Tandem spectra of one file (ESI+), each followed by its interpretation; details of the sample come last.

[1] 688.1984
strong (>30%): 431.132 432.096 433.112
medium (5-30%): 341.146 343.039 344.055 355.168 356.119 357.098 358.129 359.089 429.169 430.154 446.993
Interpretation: Tentative formulas, best first: C29H39NO16P+ 0.25. tR 21.8 min.

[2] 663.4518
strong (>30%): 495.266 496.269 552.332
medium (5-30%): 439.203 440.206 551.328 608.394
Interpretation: [M+H]+ of C42H63O4P, probably Tris(2,4-di-tert-butylphenyl)phosphate, CC(C)(C)c1ccc(OP(=O)(Oc2ccc(C(C)(C)C)cc2C(C)(C)C)Oc2ccc(C(C)(C)C)cc2C(C)(C)C)c(C(C)(C)C)c1. tR 21.2 min.

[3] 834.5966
strong (>30%): 146.982 [C2H5NaO4P+] 651.532 775.524 [C43H77NaO8P+ (loss of C3H9N)] 834.599 [C46H86NNaO8P+ (precursor)]
medium (5-30%): 629.550 [C41H73O4+]
Interpretation: Tentative composition C46H86NNaO8P+. Likely class: Glycerophospholipids. Confidence 0.59. tR 21.4 min.

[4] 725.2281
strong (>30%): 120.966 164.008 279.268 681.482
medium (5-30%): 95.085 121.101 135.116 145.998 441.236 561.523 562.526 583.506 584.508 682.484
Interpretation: Low-mass fragments fit 135.116 C10H15+, 121.101 C9H13+, 95.085 C7H11+. tR 21.8 min.

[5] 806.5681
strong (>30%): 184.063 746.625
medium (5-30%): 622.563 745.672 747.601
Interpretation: Tentative composition C46H81NO8P+. This scan alone may not settle the call. tR 17.9 min.

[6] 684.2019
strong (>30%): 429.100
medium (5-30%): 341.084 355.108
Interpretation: Likely siloxane background ion. This scan alone may not settle the call. Confidence 0.93. tR 21.7 min.

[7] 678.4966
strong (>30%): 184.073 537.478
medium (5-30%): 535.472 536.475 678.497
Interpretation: Tentative composition C36H71NO8P+. The selected precursor is its M+2 isotope peak. Confidence 0.71. tR 18.1 min.

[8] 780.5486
strong (>30%): 146.982 [C2H5NaO4P+] 575.503 [C37H67O4+] 597.484
medium (5-30%): 465.234 721.472
Interpretation: Ion C42H80NNaO8P+, likely [M+Na]+ of C42H80NO8P; structure open. Likely class: Glycerophospholipids. Confidence 0.82. tR 19.1 min.

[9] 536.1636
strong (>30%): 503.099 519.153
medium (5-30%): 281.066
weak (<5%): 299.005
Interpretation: Likely siloxane background ion. This scan alone may not settle the call. Confidence 0.93. tR 18.8 min.

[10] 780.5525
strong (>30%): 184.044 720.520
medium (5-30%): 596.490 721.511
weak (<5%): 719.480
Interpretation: Tentative composition C44H79NO8P+. tR 17.1 min.

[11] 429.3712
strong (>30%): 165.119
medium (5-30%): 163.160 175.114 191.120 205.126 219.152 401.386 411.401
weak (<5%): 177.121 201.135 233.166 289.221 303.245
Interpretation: Composition C29H49O2+; not identified further. This scan alone may not settle the call. Much of the strong signal is not assigned to this ion. tR 19.0 min.

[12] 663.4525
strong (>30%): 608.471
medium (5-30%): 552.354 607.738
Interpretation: Composition C42H64O4P+; not identified further. This scan alone may not settle the call. Much of the strong signal is not assigned to this ion. tR 21.3 min.

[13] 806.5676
strong (>30%): 184.060 [C8H10NO4+] 746.555
medium (5-30%): 622.522 745.574 747.529 [C44H76O7P+ (loss of C2H5NO)]
Interpretation: Ion C46H81NO8P+, likely [M+H]+ of C46H80NO8P; structure open. Likely class: Glycerophospholipids. This scan alone may not settle the call. Confidence 0.86. tR 17.6 min.

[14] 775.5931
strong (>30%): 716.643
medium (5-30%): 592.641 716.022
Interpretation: Tentative composition C42H84N2O8P+. This scan alone may not settle the call. Much of the strong signal is not assigned to this ion. tR 19.5 min.

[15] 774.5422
strong (>30%): 390.316 [C28H40N+]
medium (5-30%): 184.078 385.324 756.631
Interpretation: Tentative composition C45H77NO7P+. Confidence 0.61. tR 19.9 min.

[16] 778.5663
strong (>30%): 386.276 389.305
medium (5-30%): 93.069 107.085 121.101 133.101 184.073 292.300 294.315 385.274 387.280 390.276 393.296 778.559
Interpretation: Low-mass fragments fit 133.101 C10H13+, 121.101 C9H13+, 107.085 C8H11+, 93.069 C7H9+. tR 21.6 min.

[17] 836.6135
strong (>30%): 184.065 776.675 777.581 [C46H82O7P+ (loss of C2H5NO)]
medium (5-30%): 652.591 653.589 775.774
Interpretation: Tentative composition C48H87NO8P+. This scan alone may not settle the call. Confidence 0.79. tR 21.4 min.

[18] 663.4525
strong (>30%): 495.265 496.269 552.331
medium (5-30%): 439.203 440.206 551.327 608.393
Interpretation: [M+H]+ of C42H63O4P, probably Tris(2,4-di-tert-butylphenyl)phosphate, CC(C)(C)c1ccc(OP(=O)(Oc2ccc(C(C)(C)C)cc2C(C)(C)C)Oc2ccc(C(C)(C)C)cc2C(C)(C)C)c(C(C)(C)C)c1. tR 21.3 min.

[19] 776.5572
strong (>30%): 385.345 [C27H45O+] 392.330
medium (5-30%): 758.673
Interpretation: Composition C45H79NO7P+; not identified further. Likely class: Glycerophospholipids. This scan alone may not settle the call. Confidence 0.98. tR 21.5 min.

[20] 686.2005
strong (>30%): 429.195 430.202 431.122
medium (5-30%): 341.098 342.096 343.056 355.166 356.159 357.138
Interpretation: Likely siloxane background ion. This scan alone may not settle the call. Confidence 0.93. tR 21.7 min.

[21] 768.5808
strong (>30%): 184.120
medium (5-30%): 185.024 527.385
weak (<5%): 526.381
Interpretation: Tentative composition C44H81NO7P+. The selected precursor is its M+2 isotope peak. tR 19.7 min.

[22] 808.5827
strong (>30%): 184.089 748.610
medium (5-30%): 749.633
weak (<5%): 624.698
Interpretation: Ion C46H83NO8P+, likely [M+H]+ of C46H82NO8P; structure open. Confidence 0.72. tR 19.5 min.

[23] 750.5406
strong (>30%): 364.275 390.291
medium (5-30%): 361.341 387.324 [C26H43O2+] 609.567 732.576
Interpretation: A weak lead: PE 38:4, C43H78NO8P, [M+H-H2O]+. This scan alone may not settle the call. Confidence 0.69. tR 20.3 min.

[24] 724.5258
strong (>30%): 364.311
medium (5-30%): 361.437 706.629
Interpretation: Tentative composition C41H75NO7P+. Likely class: Glycerophospholipids. This scan alone may not settle the call. Confidence 0.79. tR 20.2 min.

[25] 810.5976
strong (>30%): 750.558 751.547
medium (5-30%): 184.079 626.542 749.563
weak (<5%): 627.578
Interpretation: Tentative composition C46H85NO8P+. tR 21.0 min.

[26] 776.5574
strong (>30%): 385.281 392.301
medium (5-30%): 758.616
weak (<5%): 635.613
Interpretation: Composition C45H79NO7P+; not identified further. tR 21.7 min.

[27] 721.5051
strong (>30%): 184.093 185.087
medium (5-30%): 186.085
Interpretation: Tentative composition C38H73O12+. This scan alone may not settle the call. Much of the strong signal is not assigned to this ion. tR 21.3 min.

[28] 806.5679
strong (>30%): 184.060 [C8H10NO4+] 746.583
medium (5-30%): 622.572 626.638 745.721 747.567 [C45H80O6P+ (loss of CHNO2)]
weak (<5%): 644.750
Interpretation: Ion C46H81NO8P+, likely [M+H]+ of C46H80NO8P; structure open. Likely class: Glycerophospholipids. Confidence 0.80. tR 18.0 min.

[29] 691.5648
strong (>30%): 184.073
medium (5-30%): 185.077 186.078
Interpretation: Likely inorganic or metal-containing ion. This scan alone may not settle the call. Confidence 0.65. tR 17.2 min.

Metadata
Mass spectrometer: LTQ Velos ETD
Method: LC-MS/MS lipidomics positive mode
Run type: pooled QC
Study: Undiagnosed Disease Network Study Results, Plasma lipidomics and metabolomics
